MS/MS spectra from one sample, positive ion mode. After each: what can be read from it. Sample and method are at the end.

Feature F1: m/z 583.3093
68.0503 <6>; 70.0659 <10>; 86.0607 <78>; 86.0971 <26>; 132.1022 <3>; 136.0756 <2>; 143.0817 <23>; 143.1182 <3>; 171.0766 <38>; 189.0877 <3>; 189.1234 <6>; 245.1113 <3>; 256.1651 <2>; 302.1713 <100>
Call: Best ion formula, uncertain: C26H43N6O9+. Retention time: 6.1 min.
Peak formulas, by exact mass: 302.1713: C13H24N3O5+ | 189.1234: C8H17N2O3+ | 171.0766: C7H11N2O3+ | 143.0817: C6H11N2O2+ | 86.0971: C5H12N+ | 86.0607: C4H8NO+ | 70.0659: C4H8N+ | 68.0503: C4H6N+

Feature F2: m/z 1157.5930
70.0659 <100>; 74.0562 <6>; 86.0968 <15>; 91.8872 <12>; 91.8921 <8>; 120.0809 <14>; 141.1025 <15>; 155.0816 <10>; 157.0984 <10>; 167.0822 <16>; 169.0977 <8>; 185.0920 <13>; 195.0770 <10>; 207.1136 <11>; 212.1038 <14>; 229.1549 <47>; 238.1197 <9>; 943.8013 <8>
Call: By mass alone: 169.0977 C8H13N2O2+, 167.0822 C8H11N2O2+, 155.0816 C7H11N2O2+, 141.1025 C7H13N2O+, 120.0809 C8H10N+, 86.0968 C5H12N+. Retention time: 6.2 min.

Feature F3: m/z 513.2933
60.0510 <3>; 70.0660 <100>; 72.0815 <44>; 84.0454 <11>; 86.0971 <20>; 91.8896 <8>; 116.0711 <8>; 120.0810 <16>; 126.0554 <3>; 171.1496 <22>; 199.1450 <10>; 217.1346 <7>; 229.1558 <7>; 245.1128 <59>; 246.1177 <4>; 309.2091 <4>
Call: By mass alone: 171.1496 C9H19N2O+, 120.0810 C8H10N+, 116.0711 C5H10NO2+, 86.0971 C5H12N+. Commonly read as 120.0810 (phenylalanine immonium), 86.0971 (leucine or isoleucine immonium), though other structures fit. Retention time: 6.6 min.

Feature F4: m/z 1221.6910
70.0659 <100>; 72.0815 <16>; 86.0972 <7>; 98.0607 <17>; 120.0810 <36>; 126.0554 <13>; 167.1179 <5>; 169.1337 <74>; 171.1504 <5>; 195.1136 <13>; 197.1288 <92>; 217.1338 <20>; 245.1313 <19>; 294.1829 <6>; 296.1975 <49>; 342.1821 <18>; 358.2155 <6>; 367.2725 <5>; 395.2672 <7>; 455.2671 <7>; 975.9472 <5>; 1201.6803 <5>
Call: By mass alone: 169.1337 C9H17N2O+, 167.1179 C9H15N2O+, 126.0554 C6H8NO2+, 120.0810 C8H10N+, 98.0607 C5H8NO+, 72.0815 C4H10N+. Commonly read as 120.0810 (phenylalanine immonium), though other structures fit. Retention time: 6.8 min.

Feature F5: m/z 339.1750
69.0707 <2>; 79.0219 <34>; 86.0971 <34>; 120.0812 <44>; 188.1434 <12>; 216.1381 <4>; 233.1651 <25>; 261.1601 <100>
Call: By mass alone: 120.0812 C8H10N+, 86.0971 C5H12N+. Commonly read as 120.0812 (phenylalanine immonium), 86.0971 (leucine or isoleucine immonium), though other structures fit. Candidate ion formulas, none certain: C17H27N2O3S+ (97% of fragment height). Retention time: 6.8 min.

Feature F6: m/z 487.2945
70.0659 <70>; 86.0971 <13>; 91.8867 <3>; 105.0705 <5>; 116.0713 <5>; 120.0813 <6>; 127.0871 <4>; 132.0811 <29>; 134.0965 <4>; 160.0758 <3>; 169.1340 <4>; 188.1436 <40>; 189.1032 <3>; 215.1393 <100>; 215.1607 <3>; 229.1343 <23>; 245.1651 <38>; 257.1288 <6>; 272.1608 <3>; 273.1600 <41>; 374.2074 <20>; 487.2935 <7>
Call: Likely formula C26H38N4O5 ([M+H]+, ion C26H39N4O5+). Retention time: 6.8 min.
Peak formulas, by exact mass: 487.2935: C26H39N4O5+ (precursor) | 374.2074: C20H28N3O4+ | 273.1600: C16H21N2O2+ | 257.1288: C15H17N2O2+ | 245.1651: C15H21N2O+ | 229.1343: C14H17N2O+ | 215.1393: C10H19N2O3+ | 188.1436: C13H18N+ | 169.1340: C9H17N2O+ | 132.0811: C9H10N+ | 127.0871: C6H11N2O+ | 120.0813: C8H10N+ | 116.0713: C5H10NO2+ | 105.0705: C8H9+ | 86.0971: C5H12N+ | 70.0659: C4H8N+

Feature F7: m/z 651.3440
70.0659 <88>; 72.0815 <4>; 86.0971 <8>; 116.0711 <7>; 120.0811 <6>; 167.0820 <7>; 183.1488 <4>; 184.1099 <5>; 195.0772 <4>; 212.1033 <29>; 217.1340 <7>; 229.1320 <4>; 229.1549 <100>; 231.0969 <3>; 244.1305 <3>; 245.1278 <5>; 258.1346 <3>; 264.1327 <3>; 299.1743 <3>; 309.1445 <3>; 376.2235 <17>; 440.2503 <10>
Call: Best ion formula, uncertain: C29H47N8O9+. This spectrum alone may not be enough to confirm it. Retention time: 6.9 min.
Peak formulas, by exact mass: 376.2235: C20H30N3O4+ | 229.1549: C11H21N2O3+ | 217.1340: C13H17N2O+ | 212.1033: C9H14N3O3+ | 183.1488: C10H19N2O+ | 167.0820: C8H11N2O2+ | 120.0811: C8H10N+ | 116.0711: C5H10NO2+ | 86.0971: C5H12N+ | 70.0659: C4H8N+

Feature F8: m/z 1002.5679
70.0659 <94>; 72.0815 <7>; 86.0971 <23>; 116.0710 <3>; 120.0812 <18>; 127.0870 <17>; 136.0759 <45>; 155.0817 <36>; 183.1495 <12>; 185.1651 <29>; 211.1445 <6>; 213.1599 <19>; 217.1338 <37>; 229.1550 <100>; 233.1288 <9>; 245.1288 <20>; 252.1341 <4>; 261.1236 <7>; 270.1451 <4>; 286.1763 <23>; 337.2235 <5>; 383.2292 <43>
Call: Best ion formula, uncertain: C52H76N9O11+. Retention time: 6.9 min.
Peak formulas, by exact mass: 286.1763: C13H24N3O4+ | 261.1236: C14H17N2O3+ | 252.1341: C12H18N3O3+ | 245.1288: C14H17N2O2+ | 233.1288: C13H17N2O2+ | 229.1550: C11H21N2O3+ | 217.1338: C13H17N2O+ | 213.1599: C11H21N2O2+ | 211.1445: C11H19N2O2+ | 185.1651: C10H21N2O+ | 183.1495: C10H19N2O+ | 155.0817: C7H11N2O2+ | 136.0759: C8H10NO+ | 127.0870: C6H11N2O+ | 120.0812: C8H10N+ | 86.0971: C5H12N+ | 72.0815: C4H10N+ | 70.0659: C4H8N+

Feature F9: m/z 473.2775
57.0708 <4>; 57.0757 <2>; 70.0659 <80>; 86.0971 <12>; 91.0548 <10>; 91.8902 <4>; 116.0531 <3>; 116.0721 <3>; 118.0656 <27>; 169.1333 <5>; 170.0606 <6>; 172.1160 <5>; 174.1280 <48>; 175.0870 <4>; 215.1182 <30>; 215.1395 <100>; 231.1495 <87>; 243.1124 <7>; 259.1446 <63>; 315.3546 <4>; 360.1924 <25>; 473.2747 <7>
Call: Best ion formula, uncertain: C25H37N4O5+. Retention time: 6.9 min.
Peak formulas, by exact mass: 473.2747: C25H37N4O5+ (precursor) | 360.1924: C19H26N3O4+ | 259.1446: C15H19N2O2+ | 243.1124: C14H15N2O2+ | 231.1495: C14H19N2O+ | 215.1395: C10H19N2O3+ | 215.1182: C13H15N2O+ | 174.1280: C12H16N+ | 170.0606: C11H8NO+ | 169.1333: C9H17N2O+ | 118.0656: C8H8N+ | 91.0548: C7H7+ | 86.0971: C5H12N+ | 70.0659: C4H8N+

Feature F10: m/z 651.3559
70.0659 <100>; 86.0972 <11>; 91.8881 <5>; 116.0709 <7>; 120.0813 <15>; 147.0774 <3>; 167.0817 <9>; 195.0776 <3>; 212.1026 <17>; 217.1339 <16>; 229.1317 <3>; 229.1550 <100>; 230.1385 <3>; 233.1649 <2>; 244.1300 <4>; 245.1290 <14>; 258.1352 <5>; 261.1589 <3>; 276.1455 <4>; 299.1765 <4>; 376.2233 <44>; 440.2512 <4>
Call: By mass alone: 167.0817 C8H11N2O2+, 120.0813 C8H10N+, 116.0709 C5H10NO2+. Commonly read as 120.0813 (phenylalanine immonium), though other structures fit. Retention time: 6.9 min.

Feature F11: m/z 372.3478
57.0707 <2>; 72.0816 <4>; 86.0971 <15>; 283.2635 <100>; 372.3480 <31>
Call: [M]+ of C22H46NO3; probably 2-hexadecanoyloxyethyl-(2-hydroxyethyl)-dimethylazanium, CCCCCCCCCCCCCCCC(=O)OCC[N+](C)(C)CCO or a near isomer. Retention time: 6.9 min.
Peak formulas, by exact mass: 372.3480: C22H46NO3+ (precursor) | 283.2635: C18H35O2+ | 86.0971: C5H12N+
Ranked candidates for C22H46NO3 [M]+: 2-hexadecanoyloxyethyl-(2-hydroxyethyl)-dimethylazanium, CCCCCCCCCCCCCCCC(=O)OCC[N+](C)(C)CCO: 0.77 | not listed: 0.23

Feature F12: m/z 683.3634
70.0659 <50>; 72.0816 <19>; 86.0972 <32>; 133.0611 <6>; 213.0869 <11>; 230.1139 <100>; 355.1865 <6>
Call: Best ion formula, uncertain: C31H51N6O11+. Retention time: 7.5 min.
Peak formulas, by exact mass: 355.1865: C17H27N2O6+ | 230.1139: C9H16N3O4+ | 213.0869: C9H13N2O4+ | 133.0611: C4H9N2O3+ | 86.0972: C5H12N+ | 72.0816: C4H10N+ | 70.0659: C4H8N+

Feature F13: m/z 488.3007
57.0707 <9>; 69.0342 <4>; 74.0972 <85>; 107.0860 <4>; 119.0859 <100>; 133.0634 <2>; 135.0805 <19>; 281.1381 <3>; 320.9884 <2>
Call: By mass alone: 135.0805 C9H11O+, 119.0859 C9H11+. Retention time: 10.4 min.

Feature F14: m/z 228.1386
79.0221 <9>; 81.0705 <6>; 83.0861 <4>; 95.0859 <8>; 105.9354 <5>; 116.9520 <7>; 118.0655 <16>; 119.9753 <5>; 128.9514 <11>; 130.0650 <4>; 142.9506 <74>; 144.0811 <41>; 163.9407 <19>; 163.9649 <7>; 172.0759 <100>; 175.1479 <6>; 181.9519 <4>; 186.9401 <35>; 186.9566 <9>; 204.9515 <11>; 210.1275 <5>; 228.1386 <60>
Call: Best ion formula, uncertain: C15H18NO+. This spectrum alone may not be enough to confirm it. Retention time: 10.6 min.
Peak formulas, by exact mass: 228.1386: C15H18NO+ (precursor) | 210.1275: C15H16N+ | 172.0759: C11H10NO+ | 144.0811: C10H10N+ | 130.0650: C9H8N+ | 118.0655: C8H8N+ | 95.0859: C7H11+ | 83.0861: C6H11+ | 81.0705: C6H9+

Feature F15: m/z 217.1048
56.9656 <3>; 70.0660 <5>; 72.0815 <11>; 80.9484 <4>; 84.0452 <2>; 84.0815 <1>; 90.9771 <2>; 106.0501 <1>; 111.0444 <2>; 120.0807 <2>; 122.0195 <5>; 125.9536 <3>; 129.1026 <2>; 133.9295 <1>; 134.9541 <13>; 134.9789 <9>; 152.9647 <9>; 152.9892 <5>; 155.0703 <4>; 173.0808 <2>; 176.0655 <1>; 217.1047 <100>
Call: By mass alone: 120.0807 C8H10N+, 84.0815 C5H10N+. Retention time: 10.9 min.

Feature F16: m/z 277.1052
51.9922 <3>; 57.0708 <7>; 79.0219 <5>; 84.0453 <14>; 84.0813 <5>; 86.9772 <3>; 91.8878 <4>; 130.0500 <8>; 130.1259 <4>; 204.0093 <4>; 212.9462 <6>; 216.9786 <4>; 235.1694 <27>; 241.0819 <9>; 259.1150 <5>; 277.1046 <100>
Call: By mass alone: 130.0500 C5H8NO3+, 84.0813 C5H10N+. Commonly read as 84.0813 (lysine or pipecolate immonium), though other structures fit. Retention time: 11.2 min.

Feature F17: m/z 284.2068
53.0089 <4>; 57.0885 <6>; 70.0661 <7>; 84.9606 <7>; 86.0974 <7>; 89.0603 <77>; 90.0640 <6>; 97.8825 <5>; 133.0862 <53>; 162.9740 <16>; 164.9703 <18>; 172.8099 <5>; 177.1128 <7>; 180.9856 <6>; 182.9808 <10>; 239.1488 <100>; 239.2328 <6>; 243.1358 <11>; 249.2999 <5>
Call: Best ion formula, uncertain: C12H30NO6+. This spectrum alone may not be enough to confirm it. Retention time: 11.3 min.
Peak formulas, by exact mass: 239.1488: C10H23O6+ | 133.0862: C6H13O3+ | 89.0603: C4H9O2+

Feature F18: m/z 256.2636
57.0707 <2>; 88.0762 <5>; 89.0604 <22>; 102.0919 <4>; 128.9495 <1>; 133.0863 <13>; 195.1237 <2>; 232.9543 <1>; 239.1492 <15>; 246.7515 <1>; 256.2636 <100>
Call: Ion formula C16H34NO+; adduct and structure open. Retention time: 11.9 min.

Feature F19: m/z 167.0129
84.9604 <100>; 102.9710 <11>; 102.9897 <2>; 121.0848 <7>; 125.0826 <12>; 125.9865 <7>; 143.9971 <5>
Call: Probably not a sample metabolite as such: calcium adduct ion, CaC5H7N2O2+. Retention time: 11.9 min.

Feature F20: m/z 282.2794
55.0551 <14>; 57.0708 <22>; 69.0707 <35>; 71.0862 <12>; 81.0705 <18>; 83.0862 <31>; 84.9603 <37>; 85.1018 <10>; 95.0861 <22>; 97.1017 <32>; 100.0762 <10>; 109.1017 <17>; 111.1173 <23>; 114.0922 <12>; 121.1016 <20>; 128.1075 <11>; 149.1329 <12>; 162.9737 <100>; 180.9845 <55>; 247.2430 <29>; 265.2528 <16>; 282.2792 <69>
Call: Ion formula C18H36NO+; adduct and structure open. Retention time: 11.9 min.
Peak formulas, by exact mass: 282.2792: C18H36NO+ (precursor) | 265.2528: C18H33O+ | 247.2430: C18H31+ | 149.1329: C11H17+ | 128.1075: C7H14NO+ | 121.1016: C9H13+ | 114.0922: C6H12NO+ | 111.1173: C8H15+ | 109.1017: C8H13+ | 100.0762: C5H10NO+ | 97.1017: C7H13+ | 95.0861: C7H11+ | 85.1018: C6H13+ | 83.0862: C6H11+ | 81.0705: C6H9+ | 71.0862: C5H11+ | 69.0707: C5H9+ | 57.0708: C4H9+ | 55.0551: C4H7+

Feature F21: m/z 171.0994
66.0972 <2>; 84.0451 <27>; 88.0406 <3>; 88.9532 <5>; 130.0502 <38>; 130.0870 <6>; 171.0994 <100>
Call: By mass alone: 130.0870 C6H12NO2+. Retention time: 13.5 min.

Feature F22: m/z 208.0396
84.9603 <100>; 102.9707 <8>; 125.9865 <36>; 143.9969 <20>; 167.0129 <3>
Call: Probably not a sample metabolite as such: calcium adduct ion, CaC7H10N3O2+. Retention time: 14.0 min.

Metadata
Organism: Bacteroides vulgatus
Mass spectrometer: Q Exactive
Preparation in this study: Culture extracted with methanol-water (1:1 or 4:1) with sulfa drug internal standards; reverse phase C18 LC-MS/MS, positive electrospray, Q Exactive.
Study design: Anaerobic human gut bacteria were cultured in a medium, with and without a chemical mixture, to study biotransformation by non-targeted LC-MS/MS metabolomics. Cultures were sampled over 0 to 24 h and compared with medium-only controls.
Treatment: no chemical mixture (control)
Extract: methanol-water 1:1
Time: 18 h
Method: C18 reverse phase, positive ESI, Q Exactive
Strain: ATCC 8482
Study: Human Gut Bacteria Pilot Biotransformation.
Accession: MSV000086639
